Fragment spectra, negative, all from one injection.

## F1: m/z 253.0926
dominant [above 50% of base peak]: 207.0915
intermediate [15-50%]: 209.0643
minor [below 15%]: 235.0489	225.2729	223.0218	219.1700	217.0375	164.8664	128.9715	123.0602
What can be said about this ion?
Ion formula probably C9H17O8-. Much of the strong signal is not assigned to this ion. Retention time: 26.9 min. Energy setting: 35.

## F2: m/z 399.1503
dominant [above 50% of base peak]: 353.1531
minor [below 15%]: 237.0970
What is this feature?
Ion formula probably C15H27O12-. A better scan would help confirm this. Much of the strong signal is not assigned to this ion. Retention time: 27.4 min. Energy setting: 35.

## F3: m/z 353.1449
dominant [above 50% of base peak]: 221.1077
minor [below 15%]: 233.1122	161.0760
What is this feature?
Ion formula probably C14H25O10-. Much of the strong signal is not assigned to this ion. Retention time: 27.5 min. Energy setting: 35.

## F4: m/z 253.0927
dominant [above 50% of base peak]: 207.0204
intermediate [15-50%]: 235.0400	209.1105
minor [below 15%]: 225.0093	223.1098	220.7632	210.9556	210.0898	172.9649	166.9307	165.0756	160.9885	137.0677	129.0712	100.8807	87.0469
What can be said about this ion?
Ion formula probably C9H17O8-. A better scan would help confirm this. Much of the strong signal is not assigned to this ion. Retention time: 27.4 min. Energy setting: 35.

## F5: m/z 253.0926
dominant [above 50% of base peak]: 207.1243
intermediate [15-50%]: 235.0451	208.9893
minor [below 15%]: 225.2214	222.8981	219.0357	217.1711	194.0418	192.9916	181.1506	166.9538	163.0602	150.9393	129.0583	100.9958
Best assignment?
Ion formula probably C9H17O8-. A better scan would help confirm this. Much of the strong signal is not assigned to this ion. Retention time: 27.5 min. Energy setting: 35.

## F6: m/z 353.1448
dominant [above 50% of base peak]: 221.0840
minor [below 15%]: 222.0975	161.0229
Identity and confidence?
Ion formula probably C14H25O10-. A better scan would help confirm this. Retention time: 27.6 min. Energy setting: 35.

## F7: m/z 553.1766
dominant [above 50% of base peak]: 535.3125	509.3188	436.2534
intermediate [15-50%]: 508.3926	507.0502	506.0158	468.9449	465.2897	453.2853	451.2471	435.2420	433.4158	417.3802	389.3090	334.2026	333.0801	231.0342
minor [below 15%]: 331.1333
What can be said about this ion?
Ion formula probably C22H33O16-. A better scan would help confirm this. Much of the strong signal is not assigned to this ion. Retention time: 26.8 min. Energy setting: 35.

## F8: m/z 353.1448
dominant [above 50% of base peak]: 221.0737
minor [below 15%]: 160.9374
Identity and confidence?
The ion is C14H25O10-. A better scan would help confirm this. Much of the strong signal is not assigned to this ion. Retention time: 27.5 min. Energy setting: 35.

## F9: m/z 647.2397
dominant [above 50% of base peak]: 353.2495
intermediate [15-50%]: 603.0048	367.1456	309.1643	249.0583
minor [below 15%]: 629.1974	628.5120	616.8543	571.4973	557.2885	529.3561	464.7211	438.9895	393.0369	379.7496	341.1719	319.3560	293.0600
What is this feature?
Ranked ion formulas (unconfirmed): C38H35N2O8-, score 0.37. Retention time: 27.6 min. Energy setting: 35.

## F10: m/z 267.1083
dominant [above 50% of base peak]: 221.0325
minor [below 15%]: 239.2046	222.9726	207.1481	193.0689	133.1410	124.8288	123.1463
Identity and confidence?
Ion formula probably C10H19O8-. A better scan would help confirm this. Much of the strong signal is not assigned to this ion. Retention time: 27.2 min. Energy setting: 35.

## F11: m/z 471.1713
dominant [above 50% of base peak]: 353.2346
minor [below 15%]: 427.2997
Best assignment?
Ion formula probably C18H31O14-. A better scan would help confirm this. Much of the strong signal is not assigned to this ion. Retention time: 27.5 min. Energy setting: 35.

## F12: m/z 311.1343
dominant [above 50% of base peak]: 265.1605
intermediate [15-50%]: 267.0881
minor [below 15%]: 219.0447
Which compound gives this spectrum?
Ion formula probably C12H23O9-. A better scan would help confirm this. Much of the strong signal is not assigned to this ion. Retention time: 26.8 min. Energy setting: 35.

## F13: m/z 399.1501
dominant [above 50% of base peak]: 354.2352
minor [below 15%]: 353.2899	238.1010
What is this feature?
Ion formula probably C15H27O12-. A better scan would help confirm this. Much of the strong signal is not assigned to this ion. Retention time: 27.6 min. Energy setting: 35.

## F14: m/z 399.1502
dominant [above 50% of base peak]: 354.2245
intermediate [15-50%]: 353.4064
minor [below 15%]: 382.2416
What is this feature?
Ion formula probably C15H27O12-. A better scan would help confirm this. Much of the strong signal is not assigned to this ion. Retention time: 27.5 min. Energy setting: 35.

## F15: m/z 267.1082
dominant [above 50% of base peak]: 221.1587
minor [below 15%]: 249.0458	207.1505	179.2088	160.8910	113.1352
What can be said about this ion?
Ion formula probably C10H19O8-. A better scan would help confirm this. Much of the strong signal is not assigned to this ion. Retention time: 27.1 min. Energy setting: 35.

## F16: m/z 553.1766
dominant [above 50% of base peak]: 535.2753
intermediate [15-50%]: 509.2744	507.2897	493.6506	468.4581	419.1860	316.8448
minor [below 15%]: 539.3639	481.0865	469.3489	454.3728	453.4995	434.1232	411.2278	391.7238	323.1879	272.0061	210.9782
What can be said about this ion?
Ion formula probably C22H33O16-. A better scan would help confirm this. Much of the strong signal is not assigned to this ion. Retention time: 26.8 min. Energy setting: 35.

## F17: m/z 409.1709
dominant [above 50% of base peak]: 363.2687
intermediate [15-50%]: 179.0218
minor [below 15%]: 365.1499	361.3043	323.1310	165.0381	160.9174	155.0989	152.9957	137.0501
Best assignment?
The ion is C17H29O11-. A better scan would help confirm this. Much of the strong signal is not assigned to this ion. Retention time: 27.4 min. Energy setting: 35.

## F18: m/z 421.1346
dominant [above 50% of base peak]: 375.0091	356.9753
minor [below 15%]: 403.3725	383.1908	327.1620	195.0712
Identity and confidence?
The ion is C17H25O12-. A better scan would help confirm this. Much of the strong signal is not assigned to this ion. Retention time: 26.9 min. Energy setting: 35.

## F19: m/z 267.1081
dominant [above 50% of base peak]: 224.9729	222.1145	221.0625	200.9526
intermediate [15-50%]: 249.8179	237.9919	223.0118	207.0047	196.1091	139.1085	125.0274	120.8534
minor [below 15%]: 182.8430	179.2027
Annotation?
Ion formula probably C10H19O8-. A better scan would help confirm this. Much of the strong signal is not assigned to this ion. Retention time: 26.8 min. Energy setting: 35.

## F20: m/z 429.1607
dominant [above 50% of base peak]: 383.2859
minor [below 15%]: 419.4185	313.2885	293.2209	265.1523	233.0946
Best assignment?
Ion formula probably C16H29O13-. Another ion of the same compound would help confirm this. Much of the strong signal is not assigned to this ion. Retention time: 27.3 min. Energy setting: 35.

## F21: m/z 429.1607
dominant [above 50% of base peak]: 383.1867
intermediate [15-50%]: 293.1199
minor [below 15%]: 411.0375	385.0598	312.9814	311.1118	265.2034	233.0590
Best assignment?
Ion formula probably C16H29O13-. Another ion of the same compound would help confirm this. Much of the strong signal is not assigned to this ion. Retention time: 27.3 min. Energy setting: 35.

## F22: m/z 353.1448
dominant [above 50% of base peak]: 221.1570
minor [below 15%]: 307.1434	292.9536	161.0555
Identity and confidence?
The ion is C14H25O10-. A better scan would help confirm this. Much of the strong signal is not assigned to this ion. Retention time: 27.5 min. Energy setting: 35.

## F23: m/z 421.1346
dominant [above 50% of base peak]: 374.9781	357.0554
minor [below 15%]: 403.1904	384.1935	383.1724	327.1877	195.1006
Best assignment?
The ion is C17H25O12-. A better scan would help confirm this. Much of the strong signal is not assigned to this ion. Retention time: 26.8 min. Energy setting: 35.

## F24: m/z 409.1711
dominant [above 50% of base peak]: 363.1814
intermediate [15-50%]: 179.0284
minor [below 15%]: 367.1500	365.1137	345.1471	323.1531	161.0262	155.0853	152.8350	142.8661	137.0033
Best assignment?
The ion is C17H29O11-. A better scan would help confirm this. Much of the strong signal is not assigned to this ion. Retention time: 27.4 min. Energy setting: 35.

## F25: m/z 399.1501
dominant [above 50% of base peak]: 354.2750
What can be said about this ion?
Ion formula probably C15H27O12-. A better scan would help confirm this. Much of the strong signal is not assigned to this ion. Retention time: 27.5 min. Energy setting: 35.

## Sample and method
Listed for the study as a whole: Petroselinum crispum, blank sample
MS platform: LTQ-FT (Thermo Fisher Scientific)
Run details: organism: Petroselinum crispum; cultivar: Paramount; tissue: shoot
Title: LC-MS analysis of parsley
Repository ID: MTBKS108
